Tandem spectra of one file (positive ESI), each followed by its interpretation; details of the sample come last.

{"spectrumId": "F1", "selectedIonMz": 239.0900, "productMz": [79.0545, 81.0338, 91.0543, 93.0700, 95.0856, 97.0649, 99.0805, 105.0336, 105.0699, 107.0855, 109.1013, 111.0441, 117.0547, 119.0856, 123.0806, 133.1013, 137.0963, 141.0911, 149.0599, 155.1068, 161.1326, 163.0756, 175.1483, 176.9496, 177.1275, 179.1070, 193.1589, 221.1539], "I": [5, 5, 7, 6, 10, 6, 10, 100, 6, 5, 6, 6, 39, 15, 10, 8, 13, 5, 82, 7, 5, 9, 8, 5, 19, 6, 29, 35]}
Small ions: 155.1068 C9H15O2+, 141.0911 C8H13O2+, 137.0963 C9H13O+, 133.1013 C10H13+, 123.0806 C8H11O+, 119.0856 C9H11+, 117.0547 C5H9O3+, 111.0441 C6H7O2+, 109.1013 C8H13+, 107.0855 C8H11+, 105.0699 C8H9+, 99.0805 C6H11O+, 97.0649 C6H9O+, 95.0856 C7H11+, 93.0700 C7H9+, 91.0543 C7H7+, 79.0545 C6H7+. Retention 7.6 min.

{"spectrumId": "F2", "selectedIonMz": 422.3116, "precursorCharge": "1+", "productMz": [81.0701, 85.1013, 93.0700, 95.0856, 107.0855, 109.1013, 113.0962, 119.0856, 121.1012, 125.0962, 139.1119, 141.1276, 147.1169, 149.0964, 165.1275, 183.1380, 185.1172, 189.1121, 241.1430, 259.1539, 259.2059, 277.2161, 295.2267, 351.2535, 369.2638, 387.1803, 387.2745, 405.1936], "I": [9, 12, 8, 13, 8, 7, 19, 6, 11, 8, 10, 6, 8, 6, 18, 7, 10, 9, 6, 13, 6, 100, 54, 18, 38, 6, 33, 7], "ann": ["C6H9+", "C6H13+", "C7H9+", "C7H11+", "C8H11+", "C8H13+", "C7H13O+", "C9H11+", "C9H13+", "C8H13O+", "C9H15O+", "C9H17O+", "C11H15+", "C10H13O+", "C11H17O+", "C11H19O2+", "C10H17O3+", "C9H17O4+", "", "", "C18H27O+ loss of C3H17NO6", "C18H29O2+ loss of C3H15NO5", "C18H31O3+ loss of C3H13NO4", "C21H35O4+ loss of H9NO3", "C21H37O5+ loss of 2 H2O + NH3", "", "C21H39O6+ loss of H2O + NH3", ""]}
Tentatively the lipid MG 18:1;O3 (C21H40O7, [M+NH4]+). Retention 7.6 min.

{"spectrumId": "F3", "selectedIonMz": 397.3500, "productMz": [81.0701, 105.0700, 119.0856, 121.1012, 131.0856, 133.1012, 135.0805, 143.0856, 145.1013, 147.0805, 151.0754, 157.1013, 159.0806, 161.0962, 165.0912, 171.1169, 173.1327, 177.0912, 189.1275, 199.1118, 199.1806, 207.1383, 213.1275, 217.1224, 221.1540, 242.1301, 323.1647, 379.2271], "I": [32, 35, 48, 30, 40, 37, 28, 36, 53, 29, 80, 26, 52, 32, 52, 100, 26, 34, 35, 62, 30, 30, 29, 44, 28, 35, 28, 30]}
Small ions: 173.1327 C13H17+, 171.1169 C13H15+, 165.0912 C10H13O2+, 157.1013 C12H13+, 151.0754 C9H11O2+, 145.1013 C11H13+, 143.0856 C11H11+, 135.0805 C9H11O+, 133.1012 C10H13+, 131.0856 C10H11+, 121.1012 C9H13+, 119.0856 C9H11+, 105.0700 C8H9+, 81.0701 C6H9+. Retention 7.5 min.

{"spectrumId": "F4", "selectedIonMz": 395.2196, "precursorCharge": "1+", "productMz": [81.0701, 93.0700, 95.0493, 95.0856, 105.0700, 107.0857, 109.0649, 113.0599, 119.0856, 121.1013, 123.0805, 125.0963, 131.0855, 133.1013, 135.0806, 145.1013, 147.0804, 147.1170, 149.0962, 157.1009, 159.1169, 161.0960, 163.1118, 171.1163, 273.1459, 273.1850, 291.1952, 305.2110], "I": [35, 21, 24, 24, 20, 29, 97, 22, 21, 19, 42, 20, 21, 19, 19, 32, 17, 17, 34, 20, 26, 19, 17, 17, 50, 57, 100, 47], "ann": ["C6H9+", "C7H9+", "C6H7O+", "C7H11+", "C8H9+", "C8H11+", "C7H9O+", "C6H9O2+", "C9H11+", "C9H13+", "C8H11O+", "C8H13O+", "C10H11+", "C10H13+", "C9H11O+", "C11H13+", "C10H11O+", "C11H15+", "C10H13O+", "C12H13+", "C12H15+", "C11H13O+", "C11H15O+", "C13H15+", "", "C18H25O2+ loss of CH11ClO4", "C18H27O3+ loss of CH9ClO3", "C19H29O3+ loss of H7ClO3"]}
Tentative composition C19H36ClO6+. This ion alone may not settle the call. Retention 7.8 min.

{"spectrumId": "F5", "selectedIonMz": 352.2335, "precursorCharge": "1+", "productMz": [81.0702, 89.0599, 93.0700, 95.0856, 101.0599, 111.0439, 115.0754, 117.0547, 155.0708, 157.1220, 173.0811, 183.1381, 207.1591, 211.1118, 229.1438, 239.1060, 257.1170, 261.1317, 271.1692, 275.1280, 285.1125, 289.1436, 289.1799, 303.1224, 317.1383, 317.1753, 335.1487, 335.1856], "I": [14, 15, 14, 14, 20, 14, 13, 58, 18, 13, 80, 100, 37, 22, 15, 21, 25, 16, 15, 15, 14, 15, 18, 24, 27, 32, 37, 42], "ann": ["C6H9+", "C4H9O2+", "C7H9+", "C7H11+", "C5H9O2+", "C6H7O2+", "C6H11O2+", "C5H9O3+", "C8H11O3+ loss of C8H23NO4", "C9H17O2+ loss of C7H17NO5", "C8H13O4+ loss of C8H21NO3", "C11H19O2+ loss of C5H15NO5", "C10H23O4+ loss of C6H11NO3", "", "", "", "", "", "", "", "", "", "", "", "", "", "", ""]}
[M+NH4]+ of C16H30O7; a weak lead is O=C(O)CCCCCCCCC(=O)OCCOCCOCCO or something close to it. This scan alone may not settle the call. Retention 7.6 min.
Chance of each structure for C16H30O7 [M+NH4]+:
  O=C(O)CCCCCCCCC(=O)OCCOCCOCCO 0.22
  COCCOC(=O)CCCCCCCC(=O)OCCOCCO (in silico) 0.04
  something else 0.74

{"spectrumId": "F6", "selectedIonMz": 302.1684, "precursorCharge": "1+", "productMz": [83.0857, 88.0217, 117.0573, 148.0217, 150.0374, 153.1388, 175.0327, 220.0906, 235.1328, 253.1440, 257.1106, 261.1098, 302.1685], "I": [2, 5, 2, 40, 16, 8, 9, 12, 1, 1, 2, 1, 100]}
Tentative formulas, best first: C17H24N3S+ 0.85. If right, neutral C17H23N3S, [M+H]+. Under C17H24N3S+: main product ions: 257.1106 C15H17N2S+, 220.0906 C11H14N3S+, 175.0327 C9H7N2S+, 153.1388 C9H17N2+, 150.0374 C8H8NS+, 148.0217 C8H6NS+, 88.0217 C3H6NS+. Retention 7.5 min.

{"spectrumId": "F7", "selectedIonMz": 405.2851, "precursorCharge": "1+", "productMz": [81.0701, 85.1013, 93.0700, 95.0492, 95.0856, 97.1013, 105.0699, 107.0857, 109.1013, 113.0962, 119.0857, 121.1014, 125.0961, 133.1012, 135.1169, 139.1117, 147.1169, 149.0961, 165.1276, 183.1381, 185.1174, 189.1122, 259.1547, 277.2162, 295.2266, 351.2536, 369.2640, 387.1761], "I": [18, 17, 15, 8, 20, 10, 11, 16, 11, 21, 13, 18, 9, 12, 9, 16, 12, 11, 27, 9, 12, 9, 9, 100, 38, 10, 13, 8], "ann": ["C6H9+", "C6H13+", "C7H9+", "C6H7O+", "C7H11+", "C7H13+", "C8H9+", "C8H11+", "C8H13+", "C7H13O+", "C9H11+", "C9H13+", "C8H13O+", "C10H13+", "C10H15+", "C9H15O+", "C11H15+", "C10H13O+", "C11H17O+", "C11H19O2+", "C10H17O3+", "C9H17O4+", "C13H23O5+ loss of C8H18O2", "C18H29O2+ loss of C3H12O5", "C18H31O3+ loss of C3H10O4", "C21H35O4+ loss of 3 H2O", "C21H37O5+ loss of 2 H2O", ""]}
Tentatively the lipid MG 18:1;O3 (C21H40O7, [M+H]+). Retention 7.6 min.

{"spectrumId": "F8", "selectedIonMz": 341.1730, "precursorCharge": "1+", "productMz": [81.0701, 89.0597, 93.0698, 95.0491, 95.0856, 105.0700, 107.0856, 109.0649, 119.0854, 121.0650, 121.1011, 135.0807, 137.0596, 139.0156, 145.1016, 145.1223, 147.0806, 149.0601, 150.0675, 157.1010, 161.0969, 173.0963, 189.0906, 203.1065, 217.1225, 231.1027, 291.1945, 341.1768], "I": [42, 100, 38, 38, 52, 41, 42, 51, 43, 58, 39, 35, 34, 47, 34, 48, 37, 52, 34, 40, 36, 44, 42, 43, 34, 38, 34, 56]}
Tentative formulas, best first: C14H30O7P+ 0.72. If right, neutral C14H29O7P, [M+H]+. Under C14H30O7P+: fragment formulas: 203.1065 C13H15O2+, 189.0906 C12H13O2+, 173.0963 C12H13O+, 161.0969 C11H13O+, 157.1010 C12H13+, 149.0601 C9H9O2+, 147.0806 C10H11O+, 145.1223 C8H17O2+, 145.1016 C11H13+, 139.0156 C3H8O4P+, 137.0596 C8H9O2+, 135.0807 C9H11O+, 121.1011 C9H13+, 121.0650 C8H9O+, 119.0854 C9H11+, 109.0649 C7H9O+, 107.0856 C8H11+, 105.0700 C8H9+, 95.0856 C7H11+, 95.0491 C6H7O+, 93.0698 C7H9+, 89.0597 C4H9O2+, 81.0701 C6H9+. Retention 7.7 min.

{"spectrumId": "F9", "selectedIonMz": 346.2591, "precursorCharge": "1+", "productMz": [81.0702, 82.0653, 85.0286, 85.1013, 93.0700, 94.0652, 95.0492, 95.0856, 107.0856, 109.1013, 111.1169, 121.1011, 133.1012, 143.1432, 144.0445, 153.1275, 155.0707, 156.0740, 219.1018, 237.1123, 251.1276, 255.1593, 279.1229, 287.1835, 297.1327, 310.2740, 329.1379, 346.2607], "I": [14, 27, 27, 12, 14, 12, 10, 14, 9, 8, 40, 12, 8, 18, 16, 12, 12, 9, 9, 9, 9, 10, 10, 10, 15, 83, 8, 100], "ann": ["C6H9+", "C5H8N+", "C4H5O2+", "C6H13+", "C7H9+", "C6H8N+", "C6H7O+", "C7H11+", "C8H11+", "C8H13+", "C8H15+", "C9H13+", "C10H13+", "C9H19O+", "", "C10H17O+ loss of C8H19NO4", "C8H11O3+ loss of C10H25NO2", "", "", "", "", "", "", "", "", "", "", "C18H36NO5+ precursor"]}
C18H36NO5+; most likely C18H35NO5 as [M+H]+. No structure assigned. This scan alone may not settle the call. Retention 7.5 min.
Chance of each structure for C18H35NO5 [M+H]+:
  CCCCCCCC(CC(=O)OC(CC(=O)[O-])C[N+](C)(C)C)OC (in silico) 0.15
  something else 0.85

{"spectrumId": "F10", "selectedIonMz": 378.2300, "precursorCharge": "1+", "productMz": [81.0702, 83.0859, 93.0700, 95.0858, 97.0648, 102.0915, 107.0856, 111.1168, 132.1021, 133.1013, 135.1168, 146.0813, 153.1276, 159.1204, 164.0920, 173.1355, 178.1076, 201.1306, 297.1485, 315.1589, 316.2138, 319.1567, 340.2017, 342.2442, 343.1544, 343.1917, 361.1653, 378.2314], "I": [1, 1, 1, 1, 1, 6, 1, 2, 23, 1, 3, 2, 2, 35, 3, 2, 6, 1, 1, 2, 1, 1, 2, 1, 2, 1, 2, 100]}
Small ions: 164.0920 C6H14NO4+, 153.1276 C10H17O+, 135.1168 C10H15+, 132.1021 C6H14NO2+, 102.0915 C5H12NO+. Tentative formulas, best first: C18H36NO5S+ 0.23. Retention 7.7 min.

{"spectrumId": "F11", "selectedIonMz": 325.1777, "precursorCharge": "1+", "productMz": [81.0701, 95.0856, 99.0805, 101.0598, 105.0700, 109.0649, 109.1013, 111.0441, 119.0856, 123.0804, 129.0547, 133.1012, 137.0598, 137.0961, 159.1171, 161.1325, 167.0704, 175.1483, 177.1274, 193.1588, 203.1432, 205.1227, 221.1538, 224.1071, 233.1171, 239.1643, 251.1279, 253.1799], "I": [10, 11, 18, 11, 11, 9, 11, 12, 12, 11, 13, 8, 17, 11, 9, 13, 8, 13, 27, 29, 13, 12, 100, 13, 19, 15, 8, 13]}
Small ions: 167.0704 C9H11O3+, 161.1325 C12H17+, 159.1171 C12H15+, 137.0961 C9H13O+, 137.0598 C8H9O2+, 133.1012 C10H13+, 129.0547 C6H9O3+, 123.0804 C8H11O+, 119.0856 C9H11+, 111.0441 C6H7O2+, 109.1013 C8H13+, 109.0649 C7H9O+, 105.0700 C8H9+, 101.0598 C5H9O2+, 99.0805 C6H11O+, 95.0856 C7H11+, 81.0701 C6H9+. Tentative formulas, best first: C14H30O6P+ 0.37; C19H26NaO3+ 0.13. Retention 7.8 min.

{"spectrumId": "F12", "selectedIonMz": 308.2066, "precursorCharge": "1+", "productMz": [81.0702, 83.0493, 89.0599, 93.0701, 101.0598, 101.0962, 107.0704, 107.0856, 111.0442, 117.0548, 117.0912, 121.1014, 125.0963, 129.0552, 139.1117, 145.1225, 155.0704, 157.0863, 163.1331, 173.0811, 217.1071, 245.1541, 255.1588, 273.1478, 273.1709, 276.1260, 290.1836, 291.1588], "I": [4, 5, 31, 3, 13, 6, 14, 4, 17, 17, 5, 4, 8, 5, 4, 22, 23, 4, 55, 100, 9, 4, 9, 4, 4, 6, 5, 9], "ann": ["", "C5H7O+", "C4H9O2+", "", "C5H9O2+", "C6H13O+", "C4H11O3+", "C8H11+", "C6H7O2+ loss of C8H23NO4", "C5H9O3+ loss of C9H21NO3", "C6H13O2+ loss of C8H17NO4", "", "C8H13O+ loss of C6H17NO5", "C6H9O3+ loss of C8H21NO3", "", "C8H17O2+ loss of C6H13NO4", "C8H11O3+ loss of C6H19NO3", "", "C8H19O3+ loss of C6H11NO3", "", "", "", "C14H23O4+ loss of 2 H2O + NH3", "", "C14H25O5+ loss of H2O + NH3", "", "", ""]}
Ion formula C14H30NO6+; adduct and structure open. Retention 7.5 min.

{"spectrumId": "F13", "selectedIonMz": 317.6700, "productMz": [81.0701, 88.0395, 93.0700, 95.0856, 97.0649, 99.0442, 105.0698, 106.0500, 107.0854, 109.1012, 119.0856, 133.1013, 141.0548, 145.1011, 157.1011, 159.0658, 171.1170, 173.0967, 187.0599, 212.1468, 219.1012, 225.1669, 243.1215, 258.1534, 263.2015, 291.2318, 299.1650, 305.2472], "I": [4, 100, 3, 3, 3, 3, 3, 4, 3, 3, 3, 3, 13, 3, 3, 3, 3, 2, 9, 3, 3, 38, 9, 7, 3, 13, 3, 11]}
Small ions: 88.0395 C3H6NO2+. Retention 7.7 min.

{"spectrumId": "F14", "selectedIonMz": 314.2687, "precursorCharge": "1+", "productMz": [79.0545, 81.0701, 82.0653, 85.0286, 91.0544, 93.0699, 94.0652, 95.0855, 105.0699, 107.0855, 109.1014, 112.0756, 117.0547, 119.0856, 121.1013, 131.0855, 133.1014, 135.1168, 162.1127, 247.1333, 248.2375, 255.1593, 260.2371, 265.1449, 266.2474, 278.2477, 296.2621, 297.1719], "I": [19, 33, 58, 26, 22, 28, 68, 31, 17, 31, 24, 23, 33, 25, 37, 18, 24, 21, 86, 16, 43, 40, 42, 22, 22, 100, 46, 17], "ann": ["C6H7+", "C6H9+", "C5H8N+", "C4H5O2+", "C7H7+", "C7H9+", "C6H8N+", "C7H11+", "C8H9+", "C8H11+", "C8H13+", "C6H10NO+", "C5H9O3+ loss of C13H27N", "C9H11+ loss of C9H25NO3", "C9H13+ loss of C9H23NO3", "C10H11+ loss of C8H25NO3", "C10H13+ loss of C8H23NO3", "C10H15+ loss of C8H21NO3", "C7H16NO3+ loss of C11H20", "", "C17H30N+ loss of CH6O3", "", "C18H30N+ loss of 3 H2O", "", "C17H32NO+ loss of CH4O2", "C18H32NO+ loss of 2 H2O", "", ""]}
Tentatively the lipid SPB 18:2;O3 (C18H35NO3, [M+H]+). Retention 7.7 min.

{"spectrumId": "F15", "selectedIonMz": 339.1424, "precursorCharge": "1+", "productMz": [83.0859, 93.0700, 107.0856, 115.0390, 119.0857, 131.1068, 132.1100, 133.0760, 143.1069, 145.1013, 159.1170, 173.0810, 173.0964, 174.0845, 183.1167, 197.1326, 207.1014, 215.1421, 225.1290, 229.1219, 243.1384, 249.1464, 253.1227, 261.1486, 275.1647, 303.1590, 321.1700, 339.1420], "I": [4, 4, 4, 5, 4, 7, 6, 12, 4, 4, 4, 9, 4, 8, 4, 4, 11, 4, 4, 4, 6, 4, 3, 4, 4, 4, 5, 100], "ann": ["C6H11+", "C7H9+", "C8H11+", "C5H7O3+", "C9H11+", "C7H15O2+", "", "", "C8H15O2+ loss of C7H9NaO5", "C11H13+ loss of C4H11NaO7", "C12H15+ loss of C3H9NaO7", "C8H13O4+ loss of C7H11NaO3", "C12H13O+ loss of C3H11NaO6", "", "C14H15+ loss of CH9NaO7", "", "C12H15O3+ loss of C3H9NaO4", "", "", "", "", "C13H22NaO3+ loss of C2H2O4", "", "", "", "", "", "C15H24NaO7+ precursor"]}
C15H24NaO7+; most likely C15H24O7 as [M+Na]+. No structure assigned. This ion alone may not settle the call. Retention 7.7 min.

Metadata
Source given for the study: environmental samples
Instrument: Q Exactive
This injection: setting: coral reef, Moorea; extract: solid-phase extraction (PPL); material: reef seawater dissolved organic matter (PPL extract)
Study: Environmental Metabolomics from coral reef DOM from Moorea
